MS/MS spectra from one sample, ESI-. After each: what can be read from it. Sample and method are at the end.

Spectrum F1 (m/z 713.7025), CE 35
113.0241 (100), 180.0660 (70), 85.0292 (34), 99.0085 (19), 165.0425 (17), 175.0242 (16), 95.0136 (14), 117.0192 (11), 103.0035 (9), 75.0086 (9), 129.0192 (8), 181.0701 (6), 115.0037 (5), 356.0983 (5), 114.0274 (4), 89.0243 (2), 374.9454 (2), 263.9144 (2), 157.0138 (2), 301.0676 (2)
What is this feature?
Fragments with one fitting formula: 129.0192 C5H5O4-, 117.0192 C4H5O4-, 115.0037 C4H3O4-, 113.0241 C5H5O3-, 103.0035 C3H3O4-, 99.0085 C4H3O3-, 95.0136 C5H3O2-, 85.0292 C4H5O2-, 75.0086 C2H3O3-. Commonly read as 113.0241 (hexuronic acid or hexose fragment), though other structures fit. Retention 4.0 min.

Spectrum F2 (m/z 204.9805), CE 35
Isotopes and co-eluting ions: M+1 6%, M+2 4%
125.0241 (100, C6H5O3-), 204.9807 (12, C6H5O6S- (precursor)), 126.0274 (7), 160.0398 (2)
What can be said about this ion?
Likely formula C6H6O6S ([M-H]-, ion C6H5O6S-). Retention 4.0 min.

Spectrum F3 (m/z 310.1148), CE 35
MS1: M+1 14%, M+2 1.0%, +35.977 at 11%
178.0728 (100, C7H8N5O-), 310.1148 (38, C12H16N5O5- (precursor)), 179.0768 (6), 133.0153 (2)
Which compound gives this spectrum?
[M-H]- of C12H17N5O5; a weak lead is N2,N2-Dimethylguanosine, CN(C)c1nc2c(ncn2C2OC(CO)C(O)C2O)c(=O)[nH]1 or something close to it. Retention 4.1 min.
Candidates for C12H17N5O5 [M-H]-, with the chance of each: N2,N2-Dimethylguanosine, CN(C)c1nc2c(ncn2C2OC(CO)C(O)C2O)c(=O)[nH]1: 0.29; other: 0.71

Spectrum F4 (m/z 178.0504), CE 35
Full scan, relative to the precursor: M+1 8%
134.0608 (100, C8H8NO-), 178.0505 (55, C9H8NO3- (precursor)), 116.0173 (25), 135.0634 (8), 133.0153 (6), 74.0067 (5), 108.0564 (3), 56.0140 (3), 77.0394 (3)
Identity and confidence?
Best ion formula, uncertain: C9H8NO3-. The call may need more than this one scan. Retention 4.1 min.

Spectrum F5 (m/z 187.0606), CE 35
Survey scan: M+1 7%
59.0137 (100, C2H3O2-), 74.0245 (30), 143.0710 (16, C7H11O3-), 116.0350 (11), 72.0453 (3), 83.0499 (3), 109.0292 (3), 187.0608 (3, C8H11O5- (precursor)), 125.0607 (3)
What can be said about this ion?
Likely formula C8H12O5 ([M-H]-, ion C8H11O5-). Retention 4.2 min.

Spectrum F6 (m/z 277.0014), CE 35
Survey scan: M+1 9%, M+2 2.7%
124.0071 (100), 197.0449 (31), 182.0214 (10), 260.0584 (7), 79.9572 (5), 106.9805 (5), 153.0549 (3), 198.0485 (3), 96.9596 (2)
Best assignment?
The ion is C9H9O8S-. Much of the strong signal is not assigned to this ion. Retention 4.3 min.

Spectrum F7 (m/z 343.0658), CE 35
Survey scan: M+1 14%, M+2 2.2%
167.0345 (100, C8H7O4-), 113.0241 (59, C5H5O3-), 85.0292 (42, C4H5O2-), 59.0137 (24, C2H3O2-), 123.0448 (22, C7H7O2-), 193.0348 (16, C6H9O7-), 95.0136 (13, C5H3O2-), 99.0085 (12, C4H3O3-), 168.0379 (10), 71.0137 (9, C3H3O2-), 89.0241 (8, C3H5O3-), 75.0085 (7, C2H3O3-), 117.0190 (7, C4H5O4-), 103.0035 (6, C3H3O4-), 175.0243 (5, C6H7O6-), 72.9928 (5, C2HO3-), 87.0087 (5, C3H3O3-), 129.0192 (5, C5H5O4-), 114.0276 (4), 57.0345 (3), 115.0036 (3), 101.0241 (3), 108.0215 (2), 86.0327 (2)
Which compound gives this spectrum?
[M-H]- of C14H16O10; a weak lead is Vanillic acid glucuronide, COc1cc(C(=O)OC2OC(C(=O)O)C(O)C(O)C2O)ccc1O or something close to it. Retention 4.4 min.

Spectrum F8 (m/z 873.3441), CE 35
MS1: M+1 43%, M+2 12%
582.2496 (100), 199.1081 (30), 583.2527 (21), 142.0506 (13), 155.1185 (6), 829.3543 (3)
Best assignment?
Fragments with one fitting formula: 155.1185 C8H15N2O-, 142.0506 C6H8NO3-. Retention 4.5 min.

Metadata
Acquired on: Thermo Orbitrap Exploris 480
Preparation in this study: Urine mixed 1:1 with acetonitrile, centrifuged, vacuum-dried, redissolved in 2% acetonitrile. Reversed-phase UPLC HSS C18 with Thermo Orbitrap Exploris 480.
Run type: pooled QC
Sample: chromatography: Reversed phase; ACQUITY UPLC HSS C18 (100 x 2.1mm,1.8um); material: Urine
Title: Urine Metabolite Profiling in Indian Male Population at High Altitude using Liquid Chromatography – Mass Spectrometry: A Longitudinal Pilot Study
